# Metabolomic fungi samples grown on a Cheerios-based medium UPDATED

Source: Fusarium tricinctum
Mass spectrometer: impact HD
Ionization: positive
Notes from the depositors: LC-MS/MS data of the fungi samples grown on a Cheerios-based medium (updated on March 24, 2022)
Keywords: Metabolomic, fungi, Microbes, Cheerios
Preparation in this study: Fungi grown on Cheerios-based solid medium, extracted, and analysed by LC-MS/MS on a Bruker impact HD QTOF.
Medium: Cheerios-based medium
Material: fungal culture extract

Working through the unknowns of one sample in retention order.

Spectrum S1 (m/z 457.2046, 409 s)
119.086 ... 19% "C9H11+", 121.063 ... 51%, 123.042 ... 100%, 123.082 ... 31%, 137.056 ... 87%, 163.076 ... 24%, 165.053 ... 47%, 179.068 ... 33%, 181.084 ... 42%, 183.062 ... 50%, 193.083 ... 54%, 195.101 ... 37%, 197.079 ... 44%, 209.077 ... 63%, 210.084 ... 21%, 211.093 ... 23% "C9H16NaO4+", 223.092 ... 23%, 237.107 ... 36%, 249.109 ... 18% "C12H18NaO4+", 251.126 ... 29%, 255.119 ... 53%, 267.121 ... 27%, 269.133 ... 51%, 295.155 ... 17%, 311.148 ... 18%, 325.164 ... 34%, 329.160 ... 21% "C16H25O7+", 455.225 ... 33%
ID: C20H34NaO10+; most likely C20H34O10 as [M+Na]+. No structure assigned. A better scan would help confirm this.

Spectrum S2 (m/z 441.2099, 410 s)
121.062 ... 46%, 123.041 ... 100%, 137.057 ... 52%, 139.074 ... 26% "C6H12NaO2+", 159.115 ... 18%, 165.054 ... 27%, 179.067 ... 42%, 179.104 ... 25%, 181.084 ... 50%, 193.082 ... 67%, 195.100 ... 20%, 197.078 ... 35%, 209.079 ... 40%, 221.116 ... 30%, 223.094 ... 38%, 235.130 ... 34%, 237.110 ... 85%, 237.149 ... 22% "C14H21O3+", 238.117 ... 20%, 239.092 ... 30% "C12H15O5+", 251.128 ... 50% "C14H19O4+", 253.103 ... 20% "C11H18NaO5+", 255.119 ... 30%, 267.120 ... 19%, 295.151 ... 30%, 309.167 ... 19% "C15H26NaO5+", 439.228 ... 35%, 441.210 ... 19% "C20H34NaO9+ (precursor)"
ID: C20H34NaO9+; most likely C20H34O9 as [M+Na]+. No structure assigned. A better scan would help confirm this.

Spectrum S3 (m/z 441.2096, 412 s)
121.061 ... 17%, 123.041 ... 100%, 123.078 ... 16% "C6H12NaO+", 137.057 ... 29%, 138.063 ... 25%, 163.071 ... 18%, 177.088 ... 25%, 179.066 ... 33%, 179.105 ... 34%, 181.085 ... 34%, 183.064 ... 22%, 193.086 ... 21%, 195.100 ... 28%, 197.080 ... 27%, 209.078 ... 35%, 223.095 ... 32%, 225.075 ... 15% "C11H13O5+", 235.132 ... 27%, 237.112 ... 70%, 237.141 ... 15%, 251.090 ... 15% "C11H16NaO5+", 251.124 ... 50% "C12H20NaO4+", 255.122 ... 39%, 267.122 ... 29%, 295.151 ... 19%, 309.168 ... 16%, 311.150 ... 39% "C16H23O6+", 439.227 ... 39%
ID: C20H34NaO9+; most likely C20H34O9 as [M+Na]+. No structure assigned. A better scan would help confirm this.
